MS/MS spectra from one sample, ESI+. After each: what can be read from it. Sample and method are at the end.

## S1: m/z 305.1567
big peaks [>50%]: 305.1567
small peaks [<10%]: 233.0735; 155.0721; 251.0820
Tentative composition C12H26NaO7+. A better scan would help confirm this. Retention time: 1.5 min.

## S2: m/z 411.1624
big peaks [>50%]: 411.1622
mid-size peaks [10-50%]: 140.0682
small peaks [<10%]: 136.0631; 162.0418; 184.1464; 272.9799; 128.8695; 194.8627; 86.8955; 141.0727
Composition C18H28NaO9+; not identified further. Another ion of the same compound would help confirm this. Retention time: 1.6 min.

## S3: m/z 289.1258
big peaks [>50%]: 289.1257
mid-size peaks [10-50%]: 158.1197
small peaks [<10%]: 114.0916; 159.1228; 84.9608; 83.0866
Tentative composition C11H22NaO7+. Another ion of the same compound would help confirm this. Retention time: 1.6 min.

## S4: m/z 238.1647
big peaks [>50%]: 133.0860; 89.0602 [C4H9O2+]
mid-size peaks [10-50%]: 221.1382 [C10H21O5+]; 178.0608; 238.1644 [precursor]; 221.0673
small peaks [<10%]: 134.0894; 125.0154; 84.9610; 222.1447; 200.9216; 90.0644; 214.9255; 218.9324
Tentatively 15-Crown-5, C1COCCOCCOCCOCCO1 (C10H20O5, [M+NH4]+). Likely class: Organooxygen compounds. Retention time: 1.6 min.
Candidates, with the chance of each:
15-Crown-5, C1COCCOCCOCCOCCO1 as [M+NH4]+, p=0.59
2-[2-[2-[2-(2-aminoethoxy)ethoxy]ethoxy]ethoxy]ethanol, NCCOCCOCCOCCOCCO as [M+H]+, p=0.05
something else, p=0.36

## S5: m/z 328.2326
big peaks [>50%]: 89.0602 [C4H9O2+]; 283.1751 [C12H27O7+]; 133.0857
mid-size peaks [10-50%]: 103.0405 [C4H7O3+]; 177.1146; 284.1801; 239.1524
small peaks [<10%]: 306.8935; 103.0768 [C5H11O2+]; 98.8707; 270.7849; 79.0551 [C6H7+]; 254.8625; 155.8912; 91.1211
Tentative composition C14H34NO7+. Likely class: Organooxygen compounds. Retention time: 1.5 min.

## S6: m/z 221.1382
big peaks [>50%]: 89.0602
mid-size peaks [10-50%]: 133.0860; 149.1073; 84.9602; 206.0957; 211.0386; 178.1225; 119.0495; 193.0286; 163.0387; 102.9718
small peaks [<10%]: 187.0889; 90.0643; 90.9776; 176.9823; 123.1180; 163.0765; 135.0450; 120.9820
C10H21O5+; most likely C10H20O5 as [M+H]+. No structure assigned. Retention time: 1.5 min.

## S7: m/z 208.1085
big peaks [>50%]: 149.0708 [C8H9N2O+]
mid-size peaks [10-50%]: 150.0744; 203.9382
small peaks [<10%]: 103.0757 [C5H11O2+]; 167.0677; 192.0766 [C9H10N3O2+]; 89.0611; 184.9719; 185.9304
C10H14N3O2+; most likely C10H13N3O2 as [M+H]+. No structure assigned. Retention time: 1.6 min.

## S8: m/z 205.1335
big peaks [>50%]: 205.1334 [precursor]
mid-size peaks [10-50%]: 161.1070 [C10H13N2+]
small peaks [<10%]: 189.0684; 147.0822 [C10H11O+]; 83.0869 [C6H11+]; 160.0990; 161.0732 [C9H9N2O+]; 163.9421; 84.9607; 178.0993; 87.0451; 181.9523; 135.0927 [C8H11N2+]; 149.0726 [C8H9N2O+]; 187.0880; 111.0454; 146.0857; 188.0713; 162.1129; 99.0454; 189.1043 [C11H13N2O+]; 201.9460
C12H17N2O+; most likely C12H16N2O as [M+H]+. No structure assigned. Retention time: 1.5 min.

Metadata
Species: Homo sapiens
Instrument: Q Exactive
Study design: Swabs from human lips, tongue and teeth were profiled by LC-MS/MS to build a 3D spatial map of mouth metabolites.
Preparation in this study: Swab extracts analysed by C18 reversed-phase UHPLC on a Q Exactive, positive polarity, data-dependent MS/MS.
Material: mouth swab
Method: C18 RP-UHPLC, Q Exactive, positive mode
Data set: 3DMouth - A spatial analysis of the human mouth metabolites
